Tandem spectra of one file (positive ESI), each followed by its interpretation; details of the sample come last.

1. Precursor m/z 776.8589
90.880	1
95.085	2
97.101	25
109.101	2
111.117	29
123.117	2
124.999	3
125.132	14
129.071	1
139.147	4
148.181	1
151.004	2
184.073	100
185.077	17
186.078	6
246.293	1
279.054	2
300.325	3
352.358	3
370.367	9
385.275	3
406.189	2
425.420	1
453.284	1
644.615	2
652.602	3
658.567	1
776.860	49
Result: Low-mass fragments fit 125.132 C9H17+, 111.117 C8H15+, 97.101 C7H13+. RT = 73.0 min

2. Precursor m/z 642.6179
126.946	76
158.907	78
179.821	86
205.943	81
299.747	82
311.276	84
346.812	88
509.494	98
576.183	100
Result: Best ion formula, uncertain: C43H80NO2+. RT = 73.5 min

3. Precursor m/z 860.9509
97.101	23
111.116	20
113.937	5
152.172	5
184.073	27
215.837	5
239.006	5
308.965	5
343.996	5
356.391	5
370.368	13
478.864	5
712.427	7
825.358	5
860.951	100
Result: Low-mass fragments fit 111.116 C8H15+, 97.101 C7H13+. RT = 74.3 min

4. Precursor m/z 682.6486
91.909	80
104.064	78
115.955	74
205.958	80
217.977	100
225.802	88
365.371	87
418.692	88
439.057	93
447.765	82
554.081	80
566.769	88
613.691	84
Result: Likely inorganic or metal-containing ion. Confidence 0.65. RT = 73.9 min

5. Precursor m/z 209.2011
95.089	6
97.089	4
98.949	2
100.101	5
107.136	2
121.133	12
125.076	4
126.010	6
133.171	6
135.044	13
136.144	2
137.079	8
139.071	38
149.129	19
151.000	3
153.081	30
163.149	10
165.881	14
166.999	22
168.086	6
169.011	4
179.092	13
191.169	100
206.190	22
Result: Ion formula C13H25N2+; adduct and structure open. A better scan would help confirm this. Much of the strong signal is not assigned to this ion. RT = 74.0 min

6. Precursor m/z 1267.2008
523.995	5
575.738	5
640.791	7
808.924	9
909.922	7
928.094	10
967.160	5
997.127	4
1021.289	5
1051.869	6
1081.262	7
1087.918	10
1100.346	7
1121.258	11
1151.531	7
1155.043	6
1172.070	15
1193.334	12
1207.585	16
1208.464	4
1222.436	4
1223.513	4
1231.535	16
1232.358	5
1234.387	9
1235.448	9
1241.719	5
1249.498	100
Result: Best ion formula, uncertain: C86H156NO4+. Another ion of the same compound would help confirm this. Much of the strong signal is not assigned to this ion. RT = 73.6 min

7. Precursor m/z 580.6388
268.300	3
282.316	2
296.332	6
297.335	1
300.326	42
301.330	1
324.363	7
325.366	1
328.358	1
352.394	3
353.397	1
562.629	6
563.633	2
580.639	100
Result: Ion C39H82NO+, likely [M+H]+ of C39H81NO; structure open. Confidence 0.74. RT = 73.4 min.
Peak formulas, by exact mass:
268.300 C18H38N+
282.316 C19H40N+
296.332 C20H42N+
300.326 C19H42NO+
324.363 C22H46N+
352.394 C24H50N+
562.629 C39H80N+ (H2O lost)
580.639 C39H82NO+ (precursor)

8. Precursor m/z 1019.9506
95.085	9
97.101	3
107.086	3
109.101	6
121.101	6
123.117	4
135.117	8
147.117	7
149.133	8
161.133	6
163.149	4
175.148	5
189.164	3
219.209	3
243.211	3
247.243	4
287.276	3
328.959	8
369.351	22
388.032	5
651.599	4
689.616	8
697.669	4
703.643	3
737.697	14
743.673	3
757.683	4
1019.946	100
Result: Best ion formula, uncertain: C72H123O2+. Confidence 0.58. RT = 73.5 min.
Ranked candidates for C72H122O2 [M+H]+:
CC(C)CCCC(C)C1CCC2C3CC=C4CC(CCCCCCCCC=CCCCCCCCC(=O)OC5CCC6(C)C(=CCC7C6CCC6(C)C(C(C)CCCC(C)C)CCC76)C5)CCC4(C)C3CCC12C (22%)
none of these (78%)
Peak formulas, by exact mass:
95.085 C7H11+
97.101 C7H13+
107.086 C8H11+
109.101 C8H13+
121.101 C9H13+
123.117 C9H15+
135.117 C10H15+
147.117 C11H15+
149.133 C11H17+
161.133 C12H17+
163.149 C12H19+
175.148 C13H19+
189.164 C14H21+
243.211 C18H27+
247.243 C18H31+
369.351 C27H45+
737.697 C54H89+
743.673 C52H87O2+
757.683 C53H89O2+
1019.946 C72H123O2+ (precursor)

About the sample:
Species: Homo sapiens
MS platform: LTQ Orbitrap Velos
Material: primary lung fibroblasts
Treatment: mock infection (no virus)
Method: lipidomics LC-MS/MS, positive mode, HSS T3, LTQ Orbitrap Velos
Time: 36 h
Data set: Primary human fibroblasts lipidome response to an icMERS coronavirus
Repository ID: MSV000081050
